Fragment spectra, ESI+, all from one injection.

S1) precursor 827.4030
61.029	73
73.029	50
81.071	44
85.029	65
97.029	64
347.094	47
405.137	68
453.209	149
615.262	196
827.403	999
Tentative composition C39H64NaO17+. CE 27.5.
Peak assignments: 61.029 C2H5O2+; 73.029 C3H5O2+; 81.071 C6H9+; 85.029 C4H5O2+; 97.029 C5H5O2+; 347.094 C12H20NaO10+; 405.137 C15H26NaO11+; 453.209 C21H34NaO9+; 615.262 C27H44NaO14+; 827.403 precursor

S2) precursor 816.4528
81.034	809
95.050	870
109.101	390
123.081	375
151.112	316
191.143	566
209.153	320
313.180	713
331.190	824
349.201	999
Small ions: 151.112 C10H15O+, 123.081 C8H11O+, 109.101 C8H13+, 95.050 C6H7O+, 81.034 C5H5O+. Formula: undetermined. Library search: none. CE 27.5.

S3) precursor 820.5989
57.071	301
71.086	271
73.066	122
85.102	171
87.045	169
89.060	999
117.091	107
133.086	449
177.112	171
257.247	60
Ion C40H86NO15+, likely [M+NH4]+ of C40H82O15; structure open. CE 27.5.
Peak assignments: 57.071 C4H9+; 71.086 C5H11+; 73.066 C4H9O+; 85.102 C6H13+; 87.045 C4H7O2+; 89.060 C4H9O2+; 117.091 C6H13O2+; 133.086 C6H13O3+; 177.112 C8H17O4+; 257.247 C16H33O2+
Candidates for C40H82O15 [M+NH4]+, with the chance of each: CCCCCCCCCCCCOCCOCCOCCOCCOCCOCCOCCOCCOCCOCCOCCOCCOCCOCCO: 0.42; other: 0.58

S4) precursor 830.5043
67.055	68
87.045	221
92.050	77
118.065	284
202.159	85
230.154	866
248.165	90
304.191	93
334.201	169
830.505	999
Small ions: 118.065 C8H8N+, 92.050 C6H6N+, 87.045 C4H7O2+. Formula: undetermined. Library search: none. CE 27.5.

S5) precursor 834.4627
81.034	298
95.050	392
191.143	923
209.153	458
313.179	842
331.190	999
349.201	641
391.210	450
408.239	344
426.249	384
Small ions: 95.050 C6H7O+, 81.034 C5H5O+. Formula: undetermined. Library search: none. CE 27.5.

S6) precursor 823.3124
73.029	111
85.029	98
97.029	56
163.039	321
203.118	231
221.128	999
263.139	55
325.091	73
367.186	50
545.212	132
Small ions: 97.029 C5H5O2+, 85.029 C4H5O2+. Formula: undetermined. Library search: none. CE 27.5.

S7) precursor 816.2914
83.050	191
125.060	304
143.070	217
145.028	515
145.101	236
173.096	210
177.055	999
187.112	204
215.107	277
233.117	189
Small ions: 145.101 C11H13+, 143.070 C7H11O3+, 125.060 C7H9O2+, 83.050 C5H7O+. Formula: undetermined. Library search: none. CE 27.5.

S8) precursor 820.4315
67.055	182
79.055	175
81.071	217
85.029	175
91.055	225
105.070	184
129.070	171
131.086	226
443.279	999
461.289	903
Tentative composition C39H66NO17+. CE 27.5.
Peak assignments: 67.055 C5H7+; 79.055 C6H7+; 81.071 C6H9+; 85.029 C4H5O2+; 91.055 C7H7+; 105.070 C8H9+; 129.070 C10H9+; 131.086 C10H11+; 443.279 C27H39O5+; 461.289 C27H41O6+

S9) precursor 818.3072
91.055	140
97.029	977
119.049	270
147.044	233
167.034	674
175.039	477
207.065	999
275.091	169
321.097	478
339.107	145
Tentative composition C36H52NO20+. CE 27.5.
Peak assignments: 91.055 C7H7+; 97.029 C5H5O2+; 119.049 C8H7O+; 147.044 C9H7O2+; 167.034 C8H7O4+; 175.039 C10H7O3+; 207.065 C11H11O4+; 275.091 C15H15O5+; 321.097 C16H17O7+; 339.107 C16H19O8+

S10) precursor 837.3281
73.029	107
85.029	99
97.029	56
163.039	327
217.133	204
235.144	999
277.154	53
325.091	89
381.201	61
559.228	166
Small ions: 97.029 C5H5O2+, 85.029 C4H5O2+. Formula: undetermined. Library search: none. CE 27.5.

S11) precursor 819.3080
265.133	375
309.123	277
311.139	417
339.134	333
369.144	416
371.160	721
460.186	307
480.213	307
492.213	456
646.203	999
Formula: undetermined. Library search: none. CE 27.5.

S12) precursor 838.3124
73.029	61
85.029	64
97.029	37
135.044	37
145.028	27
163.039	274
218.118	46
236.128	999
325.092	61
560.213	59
Tentative composition C39H52NO19+. CE 27.5.
Peak assignments: 73.029 C3H5O2+; 85.029 C4H5O2+; 163.039 C9H7O3+; 218.118 C13H16NO2+; 236.128 C13H18NO3+; 325.092 C15H17O8+; 560.213 C28H34NO11+

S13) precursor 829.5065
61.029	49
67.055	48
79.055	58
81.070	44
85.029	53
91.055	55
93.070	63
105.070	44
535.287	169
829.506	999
Small ions: 105.070 C8H9+, 93.070 C7H9+, 91.055 C7H7+, 85.029 C4H5O2+, 81.070 C6H9+, 79.055 C6H7+. Possible markers: 91.055 (benzyl or tropylium). Formula: undetermined. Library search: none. CE 27.5.

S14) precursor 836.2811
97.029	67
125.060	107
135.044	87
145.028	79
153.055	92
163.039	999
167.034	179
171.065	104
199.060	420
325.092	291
Tentative composition C35H50NO22+. CE 27.5.
Peak assignments: 97.029 C5H5O2+; 125.060 C7H9O2+; 135.044 C8H7O2+; 145.028 C9H5O2+; 153.055 C8H9O3+; 163.039 C9H7O3+; 167.034 C8H7O4+; 171.065 C8H11O4+; 199.060 C9H11O5+; 325.092 C15H17O8+

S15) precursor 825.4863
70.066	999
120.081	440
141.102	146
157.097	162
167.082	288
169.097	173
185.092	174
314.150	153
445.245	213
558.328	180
Small ions: 169.097 C8H13N2O2+, 167.082 C8H11N2O2+, 157.097 C7H13N2O2+, 141.102 C7H13N2O+, 120.081 C8H10N+. Possible markers: 120.081 (phenylalanine immonium). Formula: undetermined. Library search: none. CE 27.5.

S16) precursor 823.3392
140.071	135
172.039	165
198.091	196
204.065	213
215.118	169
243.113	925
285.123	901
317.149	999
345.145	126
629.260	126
Small ions: 140.071 C7H10NO2+. Formula: undetermined. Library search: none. CE 27.5.

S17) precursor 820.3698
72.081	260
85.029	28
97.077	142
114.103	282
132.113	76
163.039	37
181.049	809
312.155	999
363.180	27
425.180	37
Small ions: 132.113 C5H14N3O+, 114.103 C5H12N3+, 97.077 C5H9N2+. Formula: undetermined. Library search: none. CE 27.5.

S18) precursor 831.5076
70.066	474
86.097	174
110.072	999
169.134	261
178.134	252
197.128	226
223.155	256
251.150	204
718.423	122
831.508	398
Small ions: 169.134 C9H17N2O+, 110.072 C5H8N3+, 86.097 C5H12N+. Possible markers: 110.072 (histidine immonium), 86.097 (leucine or isoleucine immonium). Formula: undetermined. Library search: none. CE 27.5.

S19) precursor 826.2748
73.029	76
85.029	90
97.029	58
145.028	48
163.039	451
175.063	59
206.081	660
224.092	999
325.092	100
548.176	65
Small ions: 97.029 C5H5O2+, 85.029 C4H5O2+. Formula: undetermined. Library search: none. CE 27.5.

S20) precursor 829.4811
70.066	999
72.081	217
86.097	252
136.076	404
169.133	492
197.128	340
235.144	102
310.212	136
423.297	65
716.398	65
Tentative composition C41H65N8O10+. CE 27.5.
Peak assignments: 70.066 C4H8N+; 72.081 C4H10N+; 86.097 C5H12N+; 136.076 C8H10NO+; 169.133 C9H17N2O+; 197.128 C10H17N2O2+; 235.144 C13H19N2O2+; 310.212 C16H28N3O3+; 716.398 C35H54N7O9+

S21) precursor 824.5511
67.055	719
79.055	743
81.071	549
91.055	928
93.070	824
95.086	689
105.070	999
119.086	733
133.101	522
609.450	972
Tentative composition C45H78NO12+. CE 27.5.
Peak assignments: 67.055 C5H7+; 79.055 C6H7+; 81.071 C6H9+; 91.055 C7H7+; 93.070 C7H9+; 95.086 C7H11+; 105.070 C8H9+; 119.086 C9H11+; 133.101 C10H13+

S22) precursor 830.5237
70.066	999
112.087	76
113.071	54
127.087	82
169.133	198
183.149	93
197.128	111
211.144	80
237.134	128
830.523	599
Small ions: 169.133 C9H17N2O+, 127.087 C6H11N2O+, 113.071 C5H9N2O+, 112.087 C5H10N3+. Formula: undetermined. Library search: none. CE 27.5.

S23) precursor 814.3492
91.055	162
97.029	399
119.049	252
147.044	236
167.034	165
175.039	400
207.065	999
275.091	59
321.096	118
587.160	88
Tentative composition C38H56NO18+. CE 27.5.
Peak assignments: 91.055 C7H7+; 97.029 C5H5O2+; 119.049 C8H7O+; 147.044 C9H7O2+; 167.034 C8H7O4+; 175.039 C10H7O3+; 207.065 C11H11O4+; 275.091 C15H15O5+; 321.096 C16H17O7+; 587.160 C25H31O16+

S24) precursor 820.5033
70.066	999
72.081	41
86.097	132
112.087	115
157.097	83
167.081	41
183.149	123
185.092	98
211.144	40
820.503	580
Small ions: 157.097 C7H13N2O2+, 112.087 C5H10N3+, 86.097 C5H12N+. Formula: undetermined. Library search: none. CE 27.5.

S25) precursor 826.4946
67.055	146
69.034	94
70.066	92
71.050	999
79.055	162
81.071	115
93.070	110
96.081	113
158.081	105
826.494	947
Small ions: 158.081 C7H12NO3+, 96.081 C6H10N+, 93.070 C7H9+, 81.071 C6H9+, 79.055 C6H7+. Formula: undetermined. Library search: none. CE 27.5.

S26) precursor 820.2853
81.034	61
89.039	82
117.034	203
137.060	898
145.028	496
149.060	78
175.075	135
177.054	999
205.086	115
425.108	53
Small ions: 89.039 C7H5+, 81.034 C5H5O+. Formula: undetermined. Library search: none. CE 27.5.

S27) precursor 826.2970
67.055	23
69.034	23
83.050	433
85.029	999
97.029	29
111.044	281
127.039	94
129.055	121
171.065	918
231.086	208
Small ions: 129.055 C6H9O3+, 127.039 C6H7O3+, 111.044 C6H7O2+, 85.029 C4H5O2+, 83.050 C5H7O+. Formula: undetermined. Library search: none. CE 27.5.

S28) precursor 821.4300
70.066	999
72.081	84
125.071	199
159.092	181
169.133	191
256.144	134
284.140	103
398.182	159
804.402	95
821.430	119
Small ions: 169.133 C9H17N2O+, 159.092 C10H11N2+, 125.071 C6H9N2O+. Possible markers: 159.092 (tryptophan immonium). Formula: undetermined. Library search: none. CE 27.5.

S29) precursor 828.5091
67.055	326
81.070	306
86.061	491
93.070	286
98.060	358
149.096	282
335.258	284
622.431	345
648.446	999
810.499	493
Mass differences fit H2O to 810.499, C6H12O6 to 648.446. Small ions: 149.096 C10H13O+, 98.060 C5H8NO+, 93.070 C7H9+, 86.061 C4H8NO+, 81.070 C6H9+. Formula: undetermined. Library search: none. CE 27.5.

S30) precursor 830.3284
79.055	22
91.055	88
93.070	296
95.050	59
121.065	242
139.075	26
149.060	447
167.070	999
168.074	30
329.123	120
Small ions: 121.065 C8H9O+, 95.050 C6H7O+, 93.070 C7H9+, 91.055 C7H7+. Formula: undetermined. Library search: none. CE 27.5.

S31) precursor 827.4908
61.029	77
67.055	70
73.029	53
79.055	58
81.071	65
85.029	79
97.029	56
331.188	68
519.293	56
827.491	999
Ion C45H72NaO12+, likely [M+Na]+ of C45H72O12; structure open. CE 27.5.
Peak assignments: 61.029 C2H5O2+; 67.055 C5H7+; 73.029 C3H5O2+; 79.055 C6H7+; 81.071 C6H9+; 85.029 C4H5O2+; 97.029 C5H5O2+; 331.188 C18H28NaO4+; 519.293 C27H44NaO8+; 827.491 precursor

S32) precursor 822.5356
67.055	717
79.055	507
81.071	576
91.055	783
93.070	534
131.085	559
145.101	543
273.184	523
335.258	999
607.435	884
Small ions: 145.101 C11H13+, 131.085 C10H11+, 93.070 C7H9+, 91.055 C7H7+, 81.071 C6H9+, 79.055 C6H7+. Possible markers: 91.055 (benzyl or tropylium). Formula: undetermined. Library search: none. CE 27.5.

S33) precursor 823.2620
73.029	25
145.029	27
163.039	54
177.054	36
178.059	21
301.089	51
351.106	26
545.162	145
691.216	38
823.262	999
Tentative composition C36H48NaO20+. CE 27.5.
Peak assignments: 73.029 C3H5O2+; 145.029 C9H5O2+; 163.039 C9H7O3+; 177.054 C10H9O3+; 301.089 C11H18NaO8+; 351.106 C15H20NaO8+; 545.162 C25H30NaO12+; 823.262 precursor

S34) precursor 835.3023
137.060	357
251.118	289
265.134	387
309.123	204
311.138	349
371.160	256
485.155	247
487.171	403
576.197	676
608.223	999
Formula: undetermined. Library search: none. CE 27.5.

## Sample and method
Source given for the study: Leonurus japonicus
Mass spectrometer: Q Exactive
Study: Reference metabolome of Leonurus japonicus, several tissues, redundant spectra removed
